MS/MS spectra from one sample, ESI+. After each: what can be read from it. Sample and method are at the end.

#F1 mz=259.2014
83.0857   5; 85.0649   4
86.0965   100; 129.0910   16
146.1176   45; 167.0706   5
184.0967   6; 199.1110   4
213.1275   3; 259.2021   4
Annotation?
Small ions: 146.1176 C7H16NO2+, 129.0910 C7H13O2+, 86.0965 C5H12N+. Commonly read as 86.0965 (leucine or isoleucine immonium), though other structures fit. No confident formula. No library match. RT 5.0 min.

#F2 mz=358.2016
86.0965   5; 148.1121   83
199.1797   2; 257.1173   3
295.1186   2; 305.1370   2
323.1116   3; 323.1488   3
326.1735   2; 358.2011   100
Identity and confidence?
Small ions: 148.1121 C10H14N+, 86.0965 C5H12N+. No confident formula. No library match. RT 5.1 min.

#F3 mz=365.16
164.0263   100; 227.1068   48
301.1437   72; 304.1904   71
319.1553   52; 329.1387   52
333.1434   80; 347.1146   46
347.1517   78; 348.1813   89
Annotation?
No confident formula. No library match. RT 4.8 min.

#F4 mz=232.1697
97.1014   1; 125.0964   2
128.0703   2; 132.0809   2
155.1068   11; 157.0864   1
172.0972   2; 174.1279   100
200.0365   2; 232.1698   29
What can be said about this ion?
Small ions: 174.1279 C12H16N+. No confident formula. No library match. RT 4.8 min.

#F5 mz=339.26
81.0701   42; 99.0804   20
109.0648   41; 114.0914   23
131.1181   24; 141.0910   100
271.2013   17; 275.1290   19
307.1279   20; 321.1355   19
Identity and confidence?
Small ions: 131.1181 C6H15N2O+, 114.0914 C6H12NO+, 109.0648 C7H9O+, 99.0804 C6H11O+, 81.0701 C6H9+. No confident formula. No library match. RT 5.1 min.

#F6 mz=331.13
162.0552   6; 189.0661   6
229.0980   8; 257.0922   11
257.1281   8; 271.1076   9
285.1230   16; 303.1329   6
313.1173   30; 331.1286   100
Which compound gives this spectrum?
No confident formula. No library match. RT 5.0 min.

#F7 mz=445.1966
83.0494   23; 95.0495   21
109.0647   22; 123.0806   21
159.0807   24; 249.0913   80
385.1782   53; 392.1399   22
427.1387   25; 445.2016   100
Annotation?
Small ions: 123.0806 C8H11O+, 109.0647 C7H9O+, 95.0495 C6H7O+, 83.0494 C5H7O+. No confident formula. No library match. RT 5.0 min.

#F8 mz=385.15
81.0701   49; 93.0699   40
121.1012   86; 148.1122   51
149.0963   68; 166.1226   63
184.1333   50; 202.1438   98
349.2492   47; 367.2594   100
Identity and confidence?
Small ions: 166.1226 C10H16NO+, 149.0963 C10H13O+, 148.1122 C10H14N+, 121.1012 C9H13+, 81.0701 C6H9+. No confident formula. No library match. RT 5.0 min.

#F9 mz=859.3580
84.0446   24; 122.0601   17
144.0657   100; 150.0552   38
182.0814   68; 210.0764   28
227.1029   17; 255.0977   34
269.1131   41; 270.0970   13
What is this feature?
Small ions: 144.0657 C6H10NO3+, 122.0601 C7H8NO+, 84.0446 C4H6NO+. Commonly read as 84.0446 (glutamate or glutamine fragment), though other structures fit. No confident formula. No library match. RT 4.8 min.

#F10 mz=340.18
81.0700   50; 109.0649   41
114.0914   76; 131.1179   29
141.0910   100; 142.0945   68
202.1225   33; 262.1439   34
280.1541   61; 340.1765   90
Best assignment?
Small ions: 141.0910 C8H13O2+, 131.1179 C6H15N2O+, 114.0914 C6H12NO+, 109.0649 C7H9O+, 81.0700 C6H9+. No confident formula. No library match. RT 5.1 min.

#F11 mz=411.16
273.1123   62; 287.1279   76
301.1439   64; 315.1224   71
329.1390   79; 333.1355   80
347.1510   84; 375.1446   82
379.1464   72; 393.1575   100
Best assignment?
Reads as calcium adduct ion (CaC15H33NO7S+). (p = 0.65). RT 4.9 min.

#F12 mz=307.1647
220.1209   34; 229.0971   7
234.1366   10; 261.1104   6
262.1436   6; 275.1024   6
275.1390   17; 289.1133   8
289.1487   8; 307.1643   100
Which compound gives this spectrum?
No confident formula. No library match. RT 4.8 min.

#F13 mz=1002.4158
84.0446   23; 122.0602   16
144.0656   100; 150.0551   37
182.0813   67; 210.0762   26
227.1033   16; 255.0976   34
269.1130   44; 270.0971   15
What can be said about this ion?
Small ions: 144.0656 C6H10NO3+, 122.0602 C7H8NO+, 84.0446 C4H6NO+. Commonly read as 84.0446 (glutamate or glutamine fragment), though other structures fit. No confident formula. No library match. RT 5.1 min.

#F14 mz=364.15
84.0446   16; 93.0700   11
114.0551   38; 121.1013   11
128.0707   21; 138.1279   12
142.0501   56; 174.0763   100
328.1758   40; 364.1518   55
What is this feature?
Small ions: 142.0501 C6H8NO3+, 138.1279 C9H16N+, 128.0707 C6H10NO2+, 114.0551 C5H8NO2+, 84.0446 C4H6NO+. Commonly read as 84.0446 (glutamate or glutamine fragment), though other structures fit. No confident formula. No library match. RT 4.8 min.

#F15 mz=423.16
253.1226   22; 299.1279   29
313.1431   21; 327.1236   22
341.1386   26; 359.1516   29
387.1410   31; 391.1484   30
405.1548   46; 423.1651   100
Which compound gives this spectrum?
Reads as calcium adduct ion (CaC16H33NO7S+). (p = 0.82). RT 5.1 min.

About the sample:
Source given for the study: environmental samples
Mass spectrometer: Q Exactive
Method: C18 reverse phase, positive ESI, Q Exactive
Material: seawater dissolved organic matter
Latitude and longitude as deposited: 34.85 N, 121.52 W
Extract: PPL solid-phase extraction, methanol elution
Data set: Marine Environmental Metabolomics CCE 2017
